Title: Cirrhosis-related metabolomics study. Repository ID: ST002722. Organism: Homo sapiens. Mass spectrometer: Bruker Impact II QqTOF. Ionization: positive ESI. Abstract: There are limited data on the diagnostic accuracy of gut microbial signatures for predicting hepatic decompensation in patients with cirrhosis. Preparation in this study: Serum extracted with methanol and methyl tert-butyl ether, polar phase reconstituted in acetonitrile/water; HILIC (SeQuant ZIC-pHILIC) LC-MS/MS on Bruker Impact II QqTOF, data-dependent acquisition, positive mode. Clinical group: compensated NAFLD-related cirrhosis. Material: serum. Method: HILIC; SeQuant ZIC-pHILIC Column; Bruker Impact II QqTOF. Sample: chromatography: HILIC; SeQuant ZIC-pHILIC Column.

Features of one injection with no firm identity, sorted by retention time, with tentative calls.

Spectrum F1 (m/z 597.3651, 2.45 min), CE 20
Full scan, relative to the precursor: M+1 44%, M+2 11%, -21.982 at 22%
{597.3662, 46} C33H49N4O6+ precursor
{595.4177, 3}
{595.3539, 10}
{470.2698, 3}
{306.1883, 10}
{305.1858, 43}
{304.1752, 3}
{303.1703, 10}
{191.1288, 4}
{181.1060, 10}
{180.1026, 100} C10H14NO2+
{177.1146, 3}
{147.1025, 5} C7H15O3+
{133.0865, 7}
{103.0755, 4} C5H11O2+
{103.0398, 3}
{89.0598, 12}
{87.0444, 3}
Identity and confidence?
[M+H]+ of C33H48N4O6, probably Stercobilinogen, CCC1C(=O)NC(Cc2[nH]c(Cc3[nH]c(CC4NC(=O)C(C)C4CC)c(C)c3CCC(=O)O)c(CCC(=O)O)c2C)C1C.
Structure candidates for C33H48N4O6 [M+H]+, most likely first: Stercobilinogen, CCC1C(=O)NC(Cc2[nH]c(Cc3[nH]c(CC4NC(=O)C(C)C4CC)c(C)c3CCC(=O)O)c(CCC(=O)O)c2C)C1C, p=0.70 | something else, p=0.30

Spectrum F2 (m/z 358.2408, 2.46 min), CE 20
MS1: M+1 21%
{342.2209, 10}
{341.2175, 73} C15H33O8+
{339.2402, 14}
{298.1551, 20}
{195.0240, 9}
{177.1136, 14} C8H17O4+
{168.1033, 20} C9H14NO2+
{151.1012, 15}
{150.0928, 36} C9H12NO+
{149.0714, 21}
{147.1022, 11} C7H15O3+
{136.0759, 8}
{133.0871, 53} C6H13O3+
{120.0819, 14}
{114.0667, 13}
{103.0757, 22} C5H11O2+
{89.0598, 100} C4H9O2+
{87.0440, 11} C4H7O2+
Identity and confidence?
Ion formula C15H36NO8+; adduct and structure open. Likely class: Organooxygen compounds. A better scan would help confirm this.

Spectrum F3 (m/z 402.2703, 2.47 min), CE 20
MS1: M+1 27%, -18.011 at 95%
{402.2704, 33} C17H40NO9+ precursor
{386.2458, 14}
{385.2442, 79} C17H37O9+
{383.2647, 23}
{257.1757, 21} C14H25O4+
{229.1444, 10}
{191.1288, 6} C9H19O4+ (piece *CCOCCOCCOCCOC)
{177.1135, 16} C8H17O4+
{147.1026, 20} C7H15O3+ (piece *CCOCCOCCOC)
{133.0871, 66} C6H13O3+
{125.0984, 6} C8H13O+
{103.0758, 29} C5H11O2+ (piece *CCOCCOC)
{90.0639, 6}
{89.0603, 100} C4H9O2+
{87.0436, 11} C4H7O2+
What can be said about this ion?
[M+NH4]+ of C17H36O9, probably COCCOCCOCCOCCOCCOCCOCCOCCO. Likely class: Organooxygen compounds.
Structure candidates for C17H36O9 [M+NH4]+, most likely first: COCCOCCOCCOCCOCCOCCOCCOCCO, p=0.74 | something else, p=0.26

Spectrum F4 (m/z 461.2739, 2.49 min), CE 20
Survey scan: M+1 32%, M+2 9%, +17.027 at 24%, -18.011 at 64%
{444.2702, 22}
{443.2655, 78} C23H39O8+
{429.2478, 14} C22H37O8+
{427.2686, 24}
{426.2566, 19}
{425.2552, 70} C23H37O7+
{258.1777, 18}
{257.1746, 100} C14H25O4+
{255.1592, 48} C14H23O4+
{239.1651, 17} C14H23O3+
{189.1134, 13} C9H17O4+
{187.0968, 26} C9H15O4+
{171.1025, 21} C9H15O3+
{169.0872, 32} C9H13O3+
{151.0766, 18} C9H11O2+
{133.0869, 28} C6H13O3+
{123.0815, 32} C8H11O+
{89.0598, 44} C4H9O2+
Identity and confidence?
Ion formula probably C23H41O9+.

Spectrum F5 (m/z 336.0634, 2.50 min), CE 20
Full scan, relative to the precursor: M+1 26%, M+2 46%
{336.0628, 56} C16H15ClNO5+ precursor
{320.0500, 5}
{319.0573, 3}
{318.0516, 18} C16H13ClNO4+
{289.0268, 3}
{288.0235, 29}
{287.0292, 13}
{286.0262, 100} C15H9ClNO3+
{260.0287, 11}
{259.0336, 3}
{258.0319, 28} C14H9ClNO2+
{229.1426, 3}
{171.1012, 3}
{69.0698, 2}
What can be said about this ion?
Likely formula C16H14ClNO5 ([M+H]+, ion C16H15ClNO5+).
Structure candidates for C16H14ClNO5 [M+H]+, most likely first: COC(=O)c1c(C)nc(CO)c(C(=O)O)c1-c1ccccc1Cl, p=0.43 | COC(=O)c1c(CO)nc(C)c(C(=O)O)c1-c1ccccc1Cl (in silico), p=0.04 | COCC(=O)N(c1ccccc1O)c1cc(Cl)ccc1C(=O)O, p=0.04 | something else, p=0.49

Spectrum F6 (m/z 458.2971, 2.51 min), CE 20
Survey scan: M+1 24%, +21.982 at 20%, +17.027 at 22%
{458.2966, 36} C20H44NO10+ precursor
{443.2652, 100}
{441.2709, 38} C20H41O10+
{425.2532, 80}
{257.1742, 98}
{255.1585, 46}
{239.1629, 16} C14H23O3+
{187.0979, 30} C9H15O4+
{171.1019, 20} C9H15O3+
{169.0864, 25} C9H13O3+
{151.0760, 21} C9H11O2+
{141.0923, 17} C8H13O2+
{133.0866, 36} C6H13O3+
{123.0813, 42} C8H11O+
{117.0553, 43} C5H9O3+
{103.0760, 29} C5H11O2+
{103.0391, 65} C4H7O3+
{89.0599, 62} C4H9O2+
Best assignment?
Likely formula C20H40O10 ([M+NH4]+, ion C20H44NO10+). A better scan would help confirm this.
Structure candidates for C20H40O10 [M+NH4]+, most likely first: COC(=O)COCCOCCOCCOCCOCCOCCOCCOC(C)C, p=0.15 | CC(C)(C)OC(=O)COCCOCCOCCOCCOCCOCCOCCO, p=0.10 | something else, p=0.75

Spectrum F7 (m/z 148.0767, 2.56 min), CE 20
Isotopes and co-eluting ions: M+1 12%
{148.0773, 88} C9H10NO+ precursor
{146.0626, 32}
{133.0526, 100}
{82.0650, 25} C5H8N+
Which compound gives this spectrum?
Likely formula C9H9NO ([M+H]+, ion C9H10NO+).

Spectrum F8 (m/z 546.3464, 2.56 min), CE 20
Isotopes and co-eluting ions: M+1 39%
{546.3499, 100} C24H52NO12+ precursor
{531.3500, 29}
{529.3328, 19}
{514.3480, 12}
{513.3451, 40}
{427.2717, 11} C23H39O7+
{343.2487, 14}
{257.1743, 17} C14H25O4+
{191.1283, 10} C9H19O4+
{177.1133, 12} C8H17O4+
{161.0820, 12} C7H13O4+
{147.1026, 21} C7H15O3+
{133.0864, 36} C6H13O3+
{117.0553, 32} C5H9O3+
{103.0754, 25} C5H11O2+
{103.0393, 79} C4H7O3+
{89.0596, 57} C4H9O2+
{87.0442, 10} C4H7O2+
What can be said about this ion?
Likely formula C24H48O12 ([M+NH4]+, ion C24H52NO12+). Likely class: Carboxylic acids and derivatives. A better scan would help confirm this.
Structure candidates for C24H48O12 [M+NH4]+, most likely first: COC(=O)COCCOCCOCCOCCOCCOCCOCCOCCOCCOC(C)C, p=0.13 | CC(C)(C)OC(=O)COCCOCCOCCOCCOCCOCCOCCOCCOCCO, p=0.08 | COCCOCCOCCOCCOCCOCCOCCOCCOCCOCC(=O)OC(C)C (in silico), p=0.04 | something else, p=0.75

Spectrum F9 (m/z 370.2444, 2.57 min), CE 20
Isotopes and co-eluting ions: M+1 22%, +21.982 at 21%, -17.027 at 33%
{356.2361, 10}
{355.2325, 60}
{353.2162, 46} C16H33O8+
{219.1231, 8}
{191.1272, 10} C9H19O4+
{177.1125, 11} C8H17O4+
{175.0977, 7} C8H15O4+
{161.1178, 7} C8H17O3+
{161.0811, 12} C7H13O4+
{147.1025, 24} C7H15O3+
{133.0870, 43} C6H13O3+
{131.0709, 13} C6H11O3+
{117.0557, 100} C5H9O3+
{103.0754, 34} C5H11O2+
{103.0391, 57} C4H7O3+
{101.0614, 7} C5H9O2+
{89.0602, 92} C4H9O2+
{87.0445, 12} C4H7O2+
What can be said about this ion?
Likely formula C16H32O8 ([M+NH4]+, ion C16H36NO8+). A better scan would help confirm this.

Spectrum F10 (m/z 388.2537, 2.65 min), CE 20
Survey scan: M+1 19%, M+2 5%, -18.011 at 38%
{388.2538, 19} C16H38NO9+ precursor
{373.2300, 6}
{372.2327, 17}
{371.2270, 79} C16H35O9+
{369.2506, 7}
{369.2116, 15}
{177.1125, 16} C8H17O4+ (piece *CCOCCOCCOCCO)
{147.1016, 5} C7H15O3+
{134.0898, 5}
{133.0871, 54} C6H13O3+ (piece *CCOCCOCCO)
{117.0555, 8} C5H9O3+
{103.0754, 8} C5H11O2+
{103.0396, 28} C4H7O3+
{89.0600, 100} C4H9O2+ (piece *CCOCCO)
{87.0439, 6} C4H7O2+
What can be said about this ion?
[M+NH4]+ of C16H34O9, probably Octaethylene glycol, OCCOCCOCCOCCOCCOCCOCCOCCO. Likely class: Organooxygen compounds.
Structure candidates for C16H34O9 [M+NH4]+, most likely first: Octaethylene glycol, OCCOCCOCCOCCOCCOCCOCCOCCO, p=0.88 | something else, p=0.12

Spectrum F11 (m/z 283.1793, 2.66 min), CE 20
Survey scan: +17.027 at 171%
{267.1812, 32}
{147.1026, 25} C7H15O3+
{133.0859, 59} C6H13O3+ (piece *CCOCCOCCO)
{103.0756, 43} C5H11O2+
{89.0599, 100} C4H9O2+ (piece *CCOCCO)
Best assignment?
[M+H]+ of C12H26O7, probably Hexaethylene glycol, OCCOCCOCCOCCOCCOCCO.
Structure candidates for C12H26O7 [M+H]+, most likely first: Hexaethylene glycol, OCCOCCOCCOCCOCCOCCO, p=0.74 | COCCOCCOCCOCCOCCOCO, p=0.12 | something else, p=0.14

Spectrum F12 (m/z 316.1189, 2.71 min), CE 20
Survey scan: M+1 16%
{297.1930, 9}
{283.1904, 17}
{269.1283, 24}
{215.1279, 14}
{202.0585, 11}
{201.0554, 100} C12H9O3+
{197.1186, 13}
{179.1065, 9} C11H15O2+
{173.0605, 5} C11H9O2+
{171.0451, 10} C11H7O2+
{161.0967, 9} C11H13O+
{151.1129, 12}
{143.0501, 12} C10H7O+
{133.1022, 17} C10H13+
{133.0869, 12}
{115.0549, 11} C9H7+
{109.1013, 4} C8H13+
{89.0600, 26}
Annotation?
Ion formula probably C17H18NO5+.

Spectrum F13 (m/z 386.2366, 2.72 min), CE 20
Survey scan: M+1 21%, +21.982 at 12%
{386.2379, 9} C16H36NO9+ precursor
{372.2321, 12}
{371.2277, 81}
{370.2169, 9}
{369.2467, 6}
{369.2109, 35} C16H33O9+
{191.1297, 7} C9H19O4+
{177.1139, 13} C8H17O4+
{147.1038, 6} C7H15O3+
{147.0679, 6}
{133.0871, 52} C6H13O3+
{130.0508, 10}
{117.0556, 14} C5H9O3+
{103.0763, 13} C5H11O2+
{103.0394, 60} C4H7O3+
{90.0634, 6}
{89.0601, 100} C4H9O2+
{87.0445, 7} C4H7O2+
What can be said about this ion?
Ion formula probably C16H36NO9+. This spectrum alone may not be enough to confirm it.

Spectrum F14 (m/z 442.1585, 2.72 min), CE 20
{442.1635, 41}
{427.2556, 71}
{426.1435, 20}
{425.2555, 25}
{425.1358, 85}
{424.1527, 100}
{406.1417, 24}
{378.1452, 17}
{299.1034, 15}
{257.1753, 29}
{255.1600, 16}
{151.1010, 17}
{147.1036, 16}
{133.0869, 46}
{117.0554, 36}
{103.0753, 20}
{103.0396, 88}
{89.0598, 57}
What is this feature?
Losses from the precursor: NH3 to 425.1358, 2 H2O to 406.1417, CH2O2 + H2O to 378.1452. By mass alone: 89.0598 C4H9O2+. Ranked ion formulas (unconfirmed): C20H25N3NaO7+ (score 0.11, explains 88%).

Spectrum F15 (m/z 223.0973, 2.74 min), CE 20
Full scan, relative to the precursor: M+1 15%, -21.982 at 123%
{182.0908, 12}
{181.0871, 100} C10H13O3+
{163.0761, 10} C10H11O2+
{153.0562, 5} C8H9O3+
{139.0412, 14} C7H7O3+
{133.0876, 19}
{103.0750, 7} C5H11O2+
{101.0602, 7} C5H9O2+
{89.0605, 24} C4H9O2+
{81.0704, 7} C6H9+
{71.0494, 12} C4H7O+
Which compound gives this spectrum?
Ion formula C12H15O4+; adduct and structure open.
Structure candidates, most likely first: CMPF, CCCc1oc(CCC(=O)O)c(C(=O)O)c1C as [M+H-H2O]+, p=0.30 | CC(=O)OC1=C(C)C(=O)C=C(C(C)C)C1=O as [M+H]+, p=0.10 | something else, p=0.60

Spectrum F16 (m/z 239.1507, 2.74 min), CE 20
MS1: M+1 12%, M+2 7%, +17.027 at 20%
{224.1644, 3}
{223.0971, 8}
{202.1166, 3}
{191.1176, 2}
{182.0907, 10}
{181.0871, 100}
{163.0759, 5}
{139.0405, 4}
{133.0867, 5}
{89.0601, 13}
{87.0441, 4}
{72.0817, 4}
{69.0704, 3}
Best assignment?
Ion formula C10H23O6+; adduct and structure open. A better scan would help confirm this. Much of the strong signal is not assigned to this ion.

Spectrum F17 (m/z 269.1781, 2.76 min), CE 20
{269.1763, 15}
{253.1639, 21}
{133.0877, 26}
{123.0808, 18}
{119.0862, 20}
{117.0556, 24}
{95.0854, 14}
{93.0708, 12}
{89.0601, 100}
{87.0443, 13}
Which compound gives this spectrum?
By mass alone: 89.0601 C4H9O2+, 87.0443 C4H7O2+. Ranked ion formulas (unconfirmed): C15H25O4+ (score 0.22, explains 90%).

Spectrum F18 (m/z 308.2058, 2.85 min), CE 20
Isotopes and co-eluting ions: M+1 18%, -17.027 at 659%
{274.1727, 5}
{273.1696, 28} C14H25O5+
{256.1630, 6}
{255.1585, 36} C14H23O4+
{187.0974, 39}
{185.0818, 5}
{182.1180, 5}
{169.0867, 32} C9H13O3+
{167.0708, 5} C9H11O3+
{151.0758, 26} C9H11O2+
{141.0919, 19} C8H13O2+
{124.0848, 8}
{123.0813, 100} C8H11O+
{121.0661, 6} C8H9O+
{105.0704, 7} C8H9+
{95.0857, 26} C7H11+
{81.0699, 12} C6H9+
{79.0544, 6} C6H7+
Best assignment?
Likely formula C14H26O6 ([M+NH4]+, ion C14H30NO6+).

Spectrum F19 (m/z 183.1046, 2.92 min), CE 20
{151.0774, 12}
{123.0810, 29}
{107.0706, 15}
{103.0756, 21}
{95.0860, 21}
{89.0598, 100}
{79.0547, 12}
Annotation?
Losses from the precursor: CH4O to 151.0774.

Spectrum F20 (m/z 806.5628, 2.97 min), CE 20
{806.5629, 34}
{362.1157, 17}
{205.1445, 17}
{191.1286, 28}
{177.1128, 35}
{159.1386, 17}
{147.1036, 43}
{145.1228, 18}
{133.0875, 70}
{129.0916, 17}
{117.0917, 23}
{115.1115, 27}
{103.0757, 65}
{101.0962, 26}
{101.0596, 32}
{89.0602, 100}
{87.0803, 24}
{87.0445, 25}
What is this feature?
By mass alone: 89.0602 C4H9O2+, 87.0445 C4H7O2+. The spectrum may be mixed.

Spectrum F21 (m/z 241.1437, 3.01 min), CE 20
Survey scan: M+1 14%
{223.0960, 10}
{182.0890, 13}
{181.0864, 100} C10H13O3+
{137.0963, 15} C9H13O+
{119.0875, 10} C9H11+
{95.0856, 10} C7H11+
{89.0603, 21} C4H9O2+
Best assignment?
Ion formula probably C13H21O4+. A better scan would help confirm this.

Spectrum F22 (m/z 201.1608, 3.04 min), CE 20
{187.0974, 31}
{184.1344, 12} C10H18NO2+
{169.0868, 39}
{151.0764, 54}
{145.1342, 4}
{141.0921, 11} C8H13O2+
{131.1186, 4}
{128.1082, 3}
{125.0603, 3}
{123.0814, 100} C8H11O+
{105.0704, 12} C8H9+
{100.0761, 3}
{97.0653, 4}
{95.0856, 40} C7H11+
{86.0962, 6} C5H12N+
{81.0701, 15} C6H9+
{79.0547, 10} C6H7+
{67.0543, 4}
What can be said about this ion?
Ion formula probably C10H21N2O2+. The spectrum may be mixed.

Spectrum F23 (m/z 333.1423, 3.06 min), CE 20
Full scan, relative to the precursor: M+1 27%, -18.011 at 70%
{333.1432, 96} C17H21N2O5+ precursor
{331.1307, 24}
{313.1198, 53}
{301.1170, 32} C16H17N2O4+
{286.0250, 27}
{213.1021, 24} C13H13N2O+
{188.0719, 21} C11H10NO2+
{186.0914, 100} C12H12NO+
What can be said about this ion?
Likely formula C17H20N2O5 ([M+H]+, ion C17H21N2O5+). A better scan would help confirm this.

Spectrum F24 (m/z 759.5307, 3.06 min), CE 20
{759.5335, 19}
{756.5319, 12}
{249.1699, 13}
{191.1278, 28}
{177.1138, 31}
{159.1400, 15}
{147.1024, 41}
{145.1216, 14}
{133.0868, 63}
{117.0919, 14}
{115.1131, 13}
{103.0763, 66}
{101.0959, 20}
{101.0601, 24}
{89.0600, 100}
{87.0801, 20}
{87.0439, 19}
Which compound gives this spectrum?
By mass alone: 89.0600 C4H9O2+, 87.0439 C4H7O2+. Ranked ion formulas (unconfirmed): C41H75O12+ (score 0.13, explains 96%). The spectrum may be mixed.

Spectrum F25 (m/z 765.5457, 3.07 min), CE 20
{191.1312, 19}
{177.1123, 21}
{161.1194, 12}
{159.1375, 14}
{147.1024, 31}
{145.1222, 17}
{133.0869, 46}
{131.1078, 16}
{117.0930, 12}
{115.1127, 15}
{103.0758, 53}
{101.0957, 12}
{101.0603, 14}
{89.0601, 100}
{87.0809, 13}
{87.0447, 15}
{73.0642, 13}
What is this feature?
By mass alone: 89.0601 C4H9O2+, 87.0447 C4H7O2+. The spectrum may be mixed.
